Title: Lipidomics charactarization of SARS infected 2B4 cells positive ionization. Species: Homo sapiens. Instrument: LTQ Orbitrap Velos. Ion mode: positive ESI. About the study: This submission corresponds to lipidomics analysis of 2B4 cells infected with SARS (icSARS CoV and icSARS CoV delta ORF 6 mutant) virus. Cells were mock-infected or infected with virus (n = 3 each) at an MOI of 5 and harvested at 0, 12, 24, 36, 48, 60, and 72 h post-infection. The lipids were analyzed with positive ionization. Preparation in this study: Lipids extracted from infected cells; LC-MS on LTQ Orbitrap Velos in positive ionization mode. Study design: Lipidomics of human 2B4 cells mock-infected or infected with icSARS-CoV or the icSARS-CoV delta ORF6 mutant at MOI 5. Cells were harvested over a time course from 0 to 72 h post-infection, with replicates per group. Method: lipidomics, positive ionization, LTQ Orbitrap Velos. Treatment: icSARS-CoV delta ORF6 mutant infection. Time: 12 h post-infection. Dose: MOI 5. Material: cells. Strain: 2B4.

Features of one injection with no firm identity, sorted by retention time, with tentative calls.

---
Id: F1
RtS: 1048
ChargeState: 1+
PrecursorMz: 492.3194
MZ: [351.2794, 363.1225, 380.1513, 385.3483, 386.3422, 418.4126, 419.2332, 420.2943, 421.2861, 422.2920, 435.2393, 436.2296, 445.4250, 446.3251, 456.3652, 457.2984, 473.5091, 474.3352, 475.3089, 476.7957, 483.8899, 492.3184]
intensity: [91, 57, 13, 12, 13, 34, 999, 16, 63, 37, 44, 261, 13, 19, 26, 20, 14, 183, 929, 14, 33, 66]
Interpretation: Tentative composition C28H47NO4P+. A better scan would help confirm this. Much of the strong signal is not assigned to this ion.

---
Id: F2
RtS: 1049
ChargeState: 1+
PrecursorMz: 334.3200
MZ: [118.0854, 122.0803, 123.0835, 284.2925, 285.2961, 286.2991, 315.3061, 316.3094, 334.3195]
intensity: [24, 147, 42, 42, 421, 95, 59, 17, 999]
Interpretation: By mass alone: 122.0803 C4H12NO3+, 118.0854 C5H12NO2+.

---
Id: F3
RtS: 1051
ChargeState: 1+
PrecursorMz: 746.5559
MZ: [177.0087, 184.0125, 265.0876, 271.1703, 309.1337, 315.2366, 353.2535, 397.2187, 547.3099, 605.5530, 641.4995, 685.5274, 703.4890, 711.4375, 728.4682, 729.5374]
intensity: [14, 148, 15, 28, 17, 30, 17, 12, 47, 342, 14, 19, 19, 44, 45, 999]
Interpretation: Tentative composition C37H80NO13+. A better scan would help confirm this.
